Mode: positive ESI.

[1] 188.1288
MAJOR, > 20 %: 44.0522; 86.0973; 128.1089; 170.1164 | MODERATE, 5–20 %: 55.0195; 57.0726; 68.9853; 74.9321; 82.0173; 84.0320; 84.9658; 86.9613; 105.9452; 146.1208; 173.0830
Precursor loses C2H4O2 to 128.1089. Low-mass fragments fit 86.0973 C5H12N+. Commonly read as 86.0973 (leucine or isoleucine immonium), though other structures fit. Retention 185 s.

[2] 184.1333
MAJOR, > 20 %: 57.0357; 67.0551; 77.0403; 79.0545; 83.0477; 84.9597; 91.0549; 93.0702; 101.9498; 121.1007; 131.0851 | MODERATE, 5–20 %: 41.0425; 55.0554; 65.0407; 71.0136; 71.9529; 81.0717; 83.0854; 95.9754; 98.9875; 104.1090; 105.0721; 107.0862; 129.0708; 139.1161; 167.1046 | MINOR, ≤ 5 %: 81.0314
Composition C10H18NO2+; not identified further. (p = 0.98). Retention 186 s.
Peak assignments: 55.0554 C4H7+; 67.0551 C5H7+; 71.0136 C3H3O2+; 79.0545 C6H7+; 83.0477 C5H7O+; 83.0854 C6H11+; 91.0549 C7H7+ (loss of C3H11NO2); 93.0702 C7H9+ (loss of C3H9NO2); 107.0862 C8H11+ (loss of C2H7NO2); 121.1007 C9H13+ (loss of CH5NO2); 131.0851 C10H11+ (loss of 2 H2O + NH3)

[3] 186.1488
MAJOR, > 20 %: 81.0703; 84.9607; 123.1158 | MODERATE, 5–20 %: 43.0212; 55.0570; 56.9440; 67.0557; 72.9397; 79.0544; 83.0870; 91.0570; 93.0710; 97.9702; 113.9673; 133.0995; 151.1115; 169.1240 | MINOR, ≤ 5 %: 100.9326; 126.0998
Composition C10H20NO2+; not identified further. Some main peaks are unassigned, so the spectrum may be mixed. Retention 187 s.

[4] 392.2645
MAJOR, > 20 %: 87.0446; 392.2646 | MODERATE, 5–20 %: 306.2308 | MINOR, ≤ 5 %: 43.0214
Candidate ion formulas, none certain: C19H38NO7+, score 0.60. If C19H38NO7+: main product ions: 306.2308 C15H32NO5+, 87.0446 C4H7O2+. Retention 187 s.

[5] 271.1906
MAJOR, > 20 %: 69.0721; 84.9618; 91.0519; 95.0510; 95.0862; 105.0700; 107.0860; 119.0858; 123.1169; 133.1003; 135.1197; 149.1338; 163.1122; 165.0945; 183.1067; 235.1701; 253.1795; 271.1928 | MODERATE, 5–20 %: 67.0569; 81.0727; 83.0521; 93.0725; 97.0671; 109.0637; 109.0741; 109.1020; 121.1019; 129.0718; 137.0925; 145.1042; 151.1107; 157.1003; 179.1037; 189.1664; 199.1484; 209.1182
Ion C15H27O4+, likely [M+H]+ of C15H26O4; structure open. (p = 0.80). Retention 190 s.
Peak assignments: 95.0862 C7H11+; 105.0700 C8H9+; 107.0860 C8H11+; 109.0637 C7H9O+; 109.1020 C8H13+; 119.0858 C9H11+; 121.1019 C9H13+; 123.1169 C9H15+; 133.1003 C10H13+; 149.1338 C11H17+; 151.1107 C10H15O+; 157.1003 C12H13+; 199.1484 C15H19+ (loss of H8O4); 209.1182 C12H17O3+ (loss of C3H10O); 235.1701 C15H23O2+ (loss of 2 H2O); 253.1795 C15H25O3+ (loss of H2O); 271.1928 precursor

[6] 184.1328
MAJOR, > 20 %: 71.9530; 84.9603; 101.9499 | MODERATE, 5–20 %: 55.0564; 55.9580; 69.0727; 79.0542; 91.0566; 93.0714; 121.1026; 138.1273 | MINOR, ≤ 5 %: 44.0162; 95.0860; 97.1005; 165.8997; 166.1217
Composition C10H18NO2+; not identified further. Some main peaks are unassigned, so the spectrum may be mixed. Retention 194 s.

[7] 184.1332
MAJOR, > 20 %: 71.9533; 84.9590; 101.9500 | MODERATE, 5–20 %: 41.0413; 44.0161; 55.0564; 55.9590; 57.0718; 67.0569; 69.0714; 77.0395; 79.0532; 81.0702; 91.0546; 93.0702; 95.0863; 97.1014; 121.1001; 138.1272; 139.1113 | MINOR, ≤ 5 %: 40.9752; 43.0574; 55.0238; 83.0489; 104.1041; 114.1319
Composition C10H18NO2+; not identified further. Some main peaks are unassigned, so the spectrum may be mixed. Retention 197 s.

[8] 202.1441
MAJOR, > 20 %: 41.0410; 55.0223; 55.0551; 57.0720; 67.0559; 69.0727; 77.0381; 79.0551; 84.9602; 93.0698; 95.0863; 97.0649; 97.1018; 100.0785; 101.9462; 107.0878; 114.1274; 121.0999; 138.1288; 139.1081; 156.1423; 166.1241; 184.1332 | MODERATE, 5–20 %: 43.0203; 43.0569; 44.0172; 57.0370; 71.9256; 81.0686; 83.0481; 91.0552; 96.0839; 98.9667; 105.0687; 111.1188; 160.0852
Ion C10H20NO3+, likely [M+H]+ of C10H19NO3; structure open. A better scan would help confirm this. (p = 0.93). Retention 198 s.
Peak assignments: 55.0551 C4H7+; 77.0381 C6H5+; 79.0551 C6H7+; 81.0686 C6H9+; 83.0481 C5H7O+; 91.0552 C7H7+; 93.0698 C7H9+; 95.0863 C7H11+; 97.0649 C6H9O+; 97.1018 C7H13+; 105.0687 C8H9+ (loss of C2H11NO3); 114.1274 C7H16N+ (loss of C3H4O3); 121.0999 C9H13+ (loss of CH7NO3); 138.1288 C9H16N+ (loss of CH2O2 + H2O); 166.1241 C10H16NO+ (loss of 2 H2O); 184.1332 C10H18NO2+ (loss of H2O)
Chance of each structure for C10H19NO3 [M+H]+: 39% 10-amino-10-oxodecanoic acid, NC(=O)CCCCCCCCC(=O)O; 61% other

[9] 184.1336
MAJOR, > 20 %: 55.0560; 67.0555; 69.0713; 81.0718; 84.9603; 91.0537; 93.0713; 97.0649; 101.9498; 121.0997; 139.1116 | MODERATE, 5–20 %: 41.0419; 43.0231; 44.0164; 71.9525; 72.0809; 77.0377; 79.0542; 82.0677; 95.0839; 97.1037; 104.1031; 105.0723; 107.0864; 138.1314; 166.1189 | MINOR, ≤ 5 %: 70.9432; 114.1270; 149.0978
Composition C10H18NO2+; not identified further. Some main peaks are unassigned, so the spectrum may be mixed. Retention 199 s.

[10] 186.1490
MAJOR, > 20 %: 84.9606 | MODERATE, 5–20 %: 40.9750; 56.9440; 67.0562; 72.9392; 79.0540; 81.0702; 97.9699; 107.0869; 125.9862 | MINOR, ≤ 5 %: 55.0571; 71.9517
Composition C10H20NO2+; not identified further. Some main peaks are unassigned, so the spectrum may be mixed. Retention 199 s.

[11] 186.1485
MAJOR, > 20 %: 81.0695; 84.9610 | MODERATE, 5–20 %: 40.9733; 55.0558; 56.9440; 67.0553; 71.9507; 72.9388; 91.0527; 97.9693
Composition C10H20NO2+; not identified further. Some main peaks are unassigned, so the spectrum may be mixed. Retention 200 s.

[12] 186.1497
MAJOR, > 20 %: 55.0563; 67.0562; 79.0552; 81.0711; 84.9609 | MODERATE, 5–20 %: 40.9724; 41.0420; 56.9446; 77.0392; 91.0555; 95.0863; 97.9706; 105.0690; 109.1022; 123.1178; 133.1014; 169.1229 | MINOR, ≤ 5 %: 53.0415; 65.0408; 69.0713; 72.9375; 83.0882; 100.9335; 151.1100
Composition C10H20NO2+; not identified further. Some main peaks are unassigned, so the spectrum may be mixed. Retention 204 s.

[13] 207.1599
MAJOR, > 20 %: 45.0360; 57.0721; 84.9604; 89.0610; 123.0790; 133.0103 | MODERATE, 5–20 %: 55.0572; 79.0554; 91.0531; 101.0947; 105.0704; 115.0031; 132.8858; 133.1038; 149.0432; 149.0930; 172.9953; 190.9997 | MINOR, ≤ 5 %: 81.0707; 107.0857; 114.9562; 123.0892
Tentatively Triethylene glycol monobutyl ether, CCCCOCCOCCOCCO (C10H22O4, [M+H]+). Some main peaks are unassigned, so the spectrum may be mixed. Retention 209 s.

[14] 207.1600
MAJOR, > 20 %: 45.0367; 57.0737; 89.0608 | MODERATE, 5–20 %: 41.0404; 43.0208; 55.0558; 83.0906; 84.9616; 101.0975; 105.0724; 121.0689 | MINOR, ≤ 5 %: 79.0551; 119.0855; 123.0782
Tentatively Triethylene glycol monobutyl ether, CCCCOCCOCCOCCO (C10H22O4, [M+H]+). Some main peaks are unassigned, so the spectrum may be mixed. Retention 210 s.

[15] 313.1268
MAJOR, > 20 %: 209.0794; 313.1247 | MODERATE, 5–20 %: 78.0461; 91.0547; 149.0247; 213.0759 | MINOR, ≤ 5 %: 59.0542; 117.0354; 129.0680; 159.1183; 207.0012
Best ion formula, uncertain: C13H22NaO7+. (p = 0.74). Retention 216 s.
Peak assignments: 91.0547 C7H7+; 149.0247 C8H5O3+; 159.1183 C12H15+; 213.0759 C10H13O5+; 313.1247 precursor
Chance of each structure for C13H22O7 [M+Na]+: 14% COC(=O)CC(C)OC(=O)CC(C)OC(=O)CC(C)O; 86% other

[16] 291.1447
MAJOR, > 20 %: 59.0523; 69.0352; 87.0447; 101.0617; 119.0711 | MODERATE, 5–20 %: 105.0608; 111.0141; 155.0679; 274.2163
Composition C13H23O7+; not identified further. A better scan would help confirm this. Some main peaks are unassigned, so the spectrum may be mixed. Retention 221 s.

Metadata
Source given for the study: unidentified soil organisms
Instrument: TripleTOF 5600
Method: positive mode, TripleTOF 5600
Material: soil
Study: Nitrogen deposition soil samples
